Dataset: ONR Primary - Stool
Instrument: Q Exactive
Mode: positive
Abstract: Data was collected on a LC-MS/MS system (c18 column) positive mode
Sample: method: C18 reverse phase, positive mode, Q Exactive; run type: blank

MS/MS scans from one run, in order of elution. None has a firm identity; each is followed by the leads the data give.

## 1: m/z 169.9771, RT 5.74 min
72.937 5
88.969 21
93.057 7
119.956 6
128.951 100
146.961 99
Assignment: Reads as inorganic or metal-containing ion. Estimated probability 0.80.

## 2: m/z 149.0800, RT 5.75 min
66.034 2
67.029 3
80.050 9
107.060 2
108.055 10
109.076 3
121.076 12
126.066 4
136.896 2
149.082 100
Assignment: Not annotated.

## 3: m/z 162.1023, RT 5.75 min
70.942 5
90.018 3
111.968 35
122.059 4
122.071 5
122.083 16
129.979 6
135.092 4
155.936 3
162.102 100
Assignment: Best ion formula, uncertain: C9H12N3+.

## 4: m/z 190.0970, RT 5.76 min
91.908 4
101.002 4
107.060 18 C6H7N2+ (C4H5NO lost)
135.118 4
148.087 28 C8H10N3+ (C2H2O lost)
149.071 7 C8H9N2O+ (C2H3N lost)
149.082 5
150.939 4
172.086 9 C10H10N3+ (H2O lost)
190.096 100 C10H12N3O+ precursor
Assignment: Ion C10H12N3O+, likely [M+H]+ of C10H11N3O; structure open. Estimated probability 0.88.

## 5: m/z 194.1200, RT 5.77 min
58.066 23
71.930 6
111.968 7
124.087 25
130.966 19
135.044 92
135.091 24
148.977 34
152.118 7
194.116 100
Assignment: Unknown.

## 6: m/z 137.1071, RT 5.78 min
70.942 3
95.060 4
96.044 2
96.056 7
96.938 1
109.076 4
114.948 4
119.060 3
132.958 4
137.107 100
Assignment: Ion C8H13N2+, likely [M+H]+ of C8H12N2; structure open.

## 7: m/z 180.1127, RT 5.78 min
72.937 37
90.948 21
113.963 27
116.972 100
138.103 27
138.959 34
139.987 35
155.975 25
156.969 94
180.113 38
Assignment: Best ion formula, uncertain: C9H14N3O+. This ion alone may not settle the call. Some main peaks are unassigned, so the spectrum may be mixed.

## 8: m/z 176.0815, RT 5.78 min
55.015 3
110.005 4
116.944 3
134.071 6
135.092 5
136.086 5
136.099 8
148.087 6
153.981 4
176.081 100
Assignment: The ion is C9H10N3O+.

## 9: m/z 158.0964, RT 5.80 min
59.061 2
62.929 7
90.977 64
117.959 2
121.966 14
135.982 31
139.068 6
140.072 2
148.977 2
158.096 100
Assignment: Reads as inorganic or metal-containing ion. A better scan would help confirm this. Estimated probability 0.78.

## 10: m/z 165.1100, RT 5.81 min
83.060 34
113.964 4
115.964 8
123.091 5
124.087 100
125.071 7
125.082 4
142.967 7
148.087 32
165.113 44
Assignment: Unknown.

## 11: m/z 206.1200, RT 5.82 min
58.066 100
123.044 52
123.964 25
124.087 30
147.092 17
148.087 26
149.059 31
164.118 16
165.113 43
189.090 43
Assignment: Unassigned.

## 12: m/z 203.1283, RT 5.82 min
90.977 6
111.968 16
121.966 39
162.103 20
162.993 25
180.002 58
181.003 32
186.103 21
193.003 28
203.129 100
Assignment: The ion is C11H15N4+. A better scan would help confirm this.

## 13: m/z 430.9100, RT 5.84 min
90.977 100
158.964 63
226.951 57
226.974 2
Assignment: Reads as inorganic or metal-containing ion. Estimated probability 0.80.

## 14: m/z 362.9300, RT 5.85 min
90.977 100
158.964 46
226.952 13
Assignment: Likely salt cluster ion: C2H9O10SNa6+. Estimated probability 0.97.

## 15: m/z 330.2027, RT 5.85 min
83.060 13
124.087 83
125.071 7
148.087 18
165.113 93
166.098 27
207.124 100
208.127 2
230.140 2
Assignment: Not annotated.

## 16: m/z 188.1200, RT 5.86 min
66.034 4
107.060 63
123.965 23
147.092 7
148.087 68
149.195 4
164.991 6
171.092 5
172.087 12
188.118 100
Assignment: Unassigned.

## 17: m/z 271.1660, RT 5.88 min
61.912 2
123.092 2 C7H11N2+
124.087 32 C6H10N3+
148.087 37 C8H10N3+
189.114 18 C10H13N4+ (C4H6N2 lost)
190.093 2
230.140 14 C12H16N5+ (C2H3N lost)
231.124 2
254.140 8 C14H16N5+ (NH3 lost)
271.166 100 C14H19N6+ precursor
Assignment: Best ion formula, uncertain: C14H19N6+. Estimated probability 0.58.

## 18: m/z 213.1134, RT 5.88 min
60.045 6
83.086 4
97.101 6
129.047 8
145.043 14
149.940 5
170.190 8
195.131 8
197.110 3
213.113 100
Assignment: Best ion formula, uncertain: C12H13N4+. This ion alone may not settle the call.

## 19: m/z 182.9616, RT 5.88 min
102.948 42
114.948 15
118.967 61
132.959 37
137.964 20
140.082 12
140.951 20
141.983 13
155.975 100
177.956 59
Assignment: Reads as inorganic or metal-containing ion. Estimated probability 0.80.

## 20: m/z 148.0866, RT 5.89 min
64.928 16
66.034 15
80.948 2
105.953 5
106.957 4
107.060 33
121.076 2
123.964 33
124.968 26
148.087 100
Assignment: Best ion formula, uncertain: C8H10N3+.

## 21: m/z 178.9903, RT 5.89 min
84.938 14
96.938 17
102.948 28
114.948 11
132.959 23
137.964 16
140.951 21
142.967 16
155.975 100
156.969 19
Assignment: Reads as inorganic or metal-containing ion. Estimated probability 0.80.

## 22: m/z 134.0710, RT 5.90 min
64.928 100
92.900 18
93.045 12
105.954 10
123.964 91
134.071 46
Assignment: The ion is C7H8N3+. Some main peaks are unassigned, so the spectrum may be mixed.

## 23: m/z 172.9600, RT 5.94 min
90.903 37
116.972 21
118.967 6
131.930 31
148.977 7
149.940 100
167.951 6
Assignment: Reads as inorganic or metal-containing ion. Estimated probability 0.80.

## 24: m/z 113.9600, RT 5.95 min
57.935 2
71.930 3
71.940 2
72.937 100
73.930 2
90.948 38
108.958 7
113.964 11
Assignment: Reads as inorganic or metal-containing ion. Estimated probability 0.80.

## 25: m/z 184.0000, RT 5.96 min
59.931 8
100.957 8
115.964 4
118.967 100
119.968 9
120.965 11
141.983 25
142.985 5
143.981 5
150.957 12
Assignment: Reads as inorganic or metal-containing ion. Estimated probability 0.80.

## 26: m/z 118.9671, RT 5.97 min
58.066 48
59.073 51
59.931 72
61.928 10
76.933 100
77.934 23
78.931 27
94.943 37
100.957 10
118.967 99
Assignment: Reads as inorganic or metal-containing ion. Estimated probability 0.80.

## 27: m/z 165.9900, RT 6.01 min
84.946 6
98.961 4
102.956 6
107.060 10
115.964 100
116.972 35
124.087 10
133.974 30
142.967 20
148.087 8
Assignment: Reads as inorganic or metal-containing ion. Estimated probability 0.80.

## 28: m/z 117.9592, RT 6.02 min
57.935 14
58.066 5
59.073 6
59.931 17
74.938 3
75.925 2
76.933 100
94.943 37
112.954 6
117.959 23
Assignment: Reads as inorganic or metal-containing ion. Estimated probability 0.80.

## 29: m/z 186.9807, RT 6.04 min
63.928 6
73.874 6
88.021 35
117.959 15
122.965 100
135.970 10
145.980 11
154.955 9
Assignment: Reads as inorganic or metal-containing ion. Estimated probability 0.80.

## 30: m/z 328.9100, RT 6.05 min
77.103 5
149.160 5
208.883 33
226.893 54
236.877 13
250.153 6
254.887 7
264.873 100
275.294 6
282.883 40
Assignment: Reads as inorganic or metal-containing ion. Estimated probability 0.80.

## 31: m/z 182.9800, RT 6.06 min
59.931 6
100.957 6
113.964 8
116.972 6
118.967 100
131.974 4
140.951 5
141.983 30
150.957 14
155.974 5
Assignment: Reads as inorganic or metal-containing ion. Estimated probability 0.80.

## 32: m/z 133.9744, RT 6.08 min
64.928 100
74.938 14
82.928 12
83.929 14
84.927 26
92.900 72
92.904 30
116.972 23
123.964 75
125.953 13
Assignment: Reads as inorganic or metal-containing ion. Estimated probability 0.80.

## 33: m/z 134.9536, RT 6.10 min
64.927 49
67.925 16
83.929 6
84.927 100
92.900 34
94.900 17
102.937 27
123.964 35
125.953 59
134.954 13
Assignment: Reads as inorganic or metal-containing ion. Estimated probability 0.80.

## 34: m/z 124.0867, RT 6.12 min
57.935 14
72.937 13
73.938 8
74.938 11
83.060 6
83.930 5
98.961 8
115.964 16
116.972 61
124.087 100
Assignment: Reads as inorganic or metal-containing ion. Estimated probability 0.80.
